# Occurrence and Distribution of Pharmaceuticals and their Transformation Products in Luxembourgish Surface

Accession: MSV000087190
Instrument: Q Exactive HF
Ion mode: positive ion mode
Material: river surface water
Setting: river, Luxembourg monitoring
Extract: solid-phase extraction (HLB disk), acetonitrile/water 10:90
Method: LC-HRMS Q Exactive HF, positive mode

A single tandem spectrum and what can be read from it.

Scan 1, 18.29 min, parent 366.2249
178.1204:108[C9H17NNaO+ (C9H16O4 lost)] 180.0997:26 192.0997:24 194.1156:25 208.1310:22 210.1102:999[C9H17NNaO3+ (C9H16O2 lost)] 222.1102:278[C10H17NNaO3+ (C8H16O2 lost)] 222.1466:43[C11H21NNaO2+ (C7H12O3 lost)] 224.1262:23 316.2247:280 334.2353:859 366.2253:818[precursor]
Interpretation: Ion formula probably C18H33NNaO5+. Estimated probability 0.71.
